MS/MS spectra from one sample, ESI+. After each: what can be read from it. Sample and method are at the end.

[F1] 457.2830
VS, above 60% of base peak | 457.283 [C28H42O3P+ precursor], 401.220 [C24H34O3P+]
M, 5-25% | 345.158 [C20H26O3P+]
Annotation?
Likely formula C28H41O3P ([M+H]+, ion C28H42O3P+). RT 1912 s.
Structure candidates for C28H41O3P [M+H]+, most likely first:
27% CC(C)(C)c1cc(C(C)(C)C)c2op(O)oc3c(C(C)(C)C)cc(C(C)(C)C)cc3c2c1
73% other

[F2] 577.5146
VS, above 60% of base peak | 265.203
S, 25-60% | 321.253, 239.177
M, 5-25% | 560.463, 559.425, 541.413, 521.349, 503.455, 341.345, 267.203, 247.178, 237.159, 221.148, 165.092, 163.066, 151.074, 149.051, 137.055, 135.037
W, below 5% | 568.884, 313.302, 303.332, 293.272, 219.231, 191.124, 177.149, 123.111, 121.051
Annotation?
Best ion formula, uncertain: C37H69O4+. A better scan would help confirm this. RT 1924 s.

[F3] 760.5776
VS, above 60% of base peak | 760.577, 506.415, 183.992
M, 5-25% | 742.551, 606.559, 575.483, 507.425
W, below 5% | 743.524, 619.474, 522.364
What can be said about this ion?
Best ion formula, uncertain: C42H83NO8P+. A better scan would help confirm this. RT 1910 s.

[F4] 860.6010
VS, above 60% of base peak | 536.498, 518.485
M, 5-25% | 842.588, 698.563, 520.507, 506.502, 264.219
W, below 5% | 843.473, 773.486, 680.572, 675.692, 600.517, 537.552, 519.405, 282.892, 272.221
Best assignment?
Likely the lipid Hex2Cer 34:2;O2 (C46H85NO13, [M+H]+). RT 1941 s.

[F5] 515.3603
VS, above 60% of base peak | 403.237 [C24H36O3P+]
S, 25-60% | 459.299 [C28H44O3P+]
M, 5-25% | 347.174 [C20H28O3P+]
W, below 5% | 515.361 [C32H52O3P+ precursor]
What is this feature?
[M+H]+ of C32H51O3P; a weak lead is Irgafos 38, CCOP(Oc1c(C)cc(C(C)(C)C)cc1C(C)(C)C)Oc1c(C)cc(C(C)(C)C)cc1C(C)(C)C or something close to it. Class: Benzene and substituted derivatives. RT 1947 s.
Structure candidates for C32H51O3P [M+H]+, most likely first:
21% Irgafos 38, CCOP(Oc1c(C)cc(C(C)(C)C)cc1C(C)(C)C)Oc1c(C)cc(C(C)(C)C)cc1C(C)(C)C
7% CCCCOP(Oc1ccc(C(C)(C)C)cc1C(C)(C)C)Oc1ccc(C(C)(C)C)cc1C(C)(C)C (in silico)
7% tert-butyl bis(2,4-ditert-butylphenyl) phosphite, CC(C)(C)OP(Oc1ccc(C(C)(C)C)cc1C(C)(C)C)Oc1ccc(C(C)(C)C)cc1C(C)(C)C
65% other

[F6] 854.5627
VS, above 60% of base peak | 655.585, 184.006
M, 5-25% | 837.577, 836.651, 669.563, 591.389 [C38H56O3P+]
W, below 5% | 835.725, 818.655, 794.573, 676.596, 671.564, 656.316, 654.646, 636.434, 631.480, 570.444
Annotation?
Tentatively the lipid PC 42:10 (C50H80NO8P, [M+H]+). A better scan would help confirm this. RT 1918 s.

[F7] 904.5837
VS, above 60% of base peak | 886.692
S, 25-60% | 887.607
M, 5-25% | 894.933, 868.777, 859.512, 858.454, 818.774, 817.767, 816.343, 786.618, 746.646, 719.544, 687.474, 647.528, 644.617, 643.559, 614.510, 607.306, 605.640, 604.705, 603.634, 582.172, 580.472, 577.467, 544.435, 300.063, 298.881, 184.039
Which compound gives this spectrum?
Best ion formula, uncertain: C47H87NO13P+. Much of the strong signal is not assigned to this ion. RT 1923 s.

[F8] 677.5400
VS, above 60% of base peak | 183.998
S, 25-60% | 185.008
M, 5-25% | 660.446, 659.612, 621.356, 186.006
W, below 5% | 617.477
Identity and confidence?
Best ion formula, uncertain: C43H74NaO4+. This ion alone may not settle the call. Much of the strong signal is not assigned to this ion. RT 1928 s.

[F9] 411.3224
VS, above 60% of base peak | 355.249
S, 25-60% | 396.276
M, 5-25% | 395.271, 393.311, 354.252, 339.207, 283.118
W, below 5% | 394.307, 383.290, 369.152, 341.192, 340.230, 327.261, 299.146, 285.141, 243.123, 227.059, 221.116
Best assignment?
Best ion formula, uncertain: C28H43O2+. A better scan would help confirm this. Much of the strong signal is not assigned to this ion. RT 1904 s.

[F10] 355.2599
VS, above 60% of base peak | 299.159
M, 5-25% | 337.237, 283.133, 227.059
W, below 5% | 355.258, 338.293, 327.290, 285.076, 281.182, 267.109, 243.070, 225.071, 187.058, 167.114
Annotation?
Best ion formula, uncertain: C24H35O2+. A better scan would help confirm this. Much of the strong signal is not assigned to this ion. RT 1902 s.

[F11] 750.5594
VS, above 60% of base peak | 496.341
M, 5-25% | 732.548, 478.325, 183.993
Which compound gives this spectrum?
Best ion formula, uncertain: C40H81NO9P+. RT 1919 s.

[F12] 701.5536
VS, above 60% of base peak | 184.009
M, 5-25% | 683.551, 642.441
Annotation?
Best ion formula, uncertain: C39H78N2O6P+. A better scan would help confirm this. Much of the strong signal is not assigned to this ion. RT 1956 s.

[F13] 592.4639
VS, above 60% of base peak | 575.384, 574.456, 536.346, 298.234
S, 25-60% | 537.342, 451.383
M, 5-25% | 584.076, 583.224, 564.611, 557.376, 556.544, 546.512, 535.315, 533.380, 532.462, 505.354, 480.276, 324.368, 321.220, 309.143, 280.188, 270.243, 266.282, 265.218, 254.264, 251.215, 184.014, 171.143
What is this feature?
Ion formula C32H67NO6P+; adduct and structure open. A better scan would help confirm this. RT 1952 s.

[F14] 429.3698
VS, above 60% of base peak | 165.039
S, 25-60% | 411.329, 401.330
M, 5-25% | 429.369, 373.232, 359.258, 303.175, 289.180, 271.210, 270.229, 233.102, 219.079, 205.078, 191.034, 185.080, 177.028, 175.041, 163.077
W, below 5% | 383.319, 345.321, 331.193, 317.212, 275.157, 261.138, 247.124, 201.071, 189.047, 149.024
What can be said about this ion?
Best ion formula, uncertain: C29H49O2+. A better scan would help confirm this. Much of the strong signal is not assigned to this ion. RT 1955 s.

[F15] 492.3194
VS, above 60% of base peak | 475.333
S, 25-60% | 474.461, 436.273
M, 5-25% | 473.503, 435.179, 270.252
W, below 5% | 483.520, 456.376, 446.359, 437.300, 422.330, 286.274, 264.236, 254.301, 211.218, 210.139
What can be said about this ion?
Best ion formula, uncertain: C28H47NO4P+. This ion alone may not settle the call. RT 1906 s.

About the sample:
Sample origin: Homo sapiens
Instrument: LTQ Orbitrap Velos
Preparation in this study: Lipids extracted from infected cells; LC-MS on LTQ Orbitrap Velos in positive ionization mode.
Dose: MOI 5
Method: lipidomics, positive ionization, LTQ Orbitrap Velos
Material: cells
Time: 12 h post-infection
Treatment: icSARS-CoV delta ORF6 mutant infection
Strain: 2B4
Data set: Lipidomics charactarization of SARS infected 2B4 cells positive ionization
Tags: proteomics
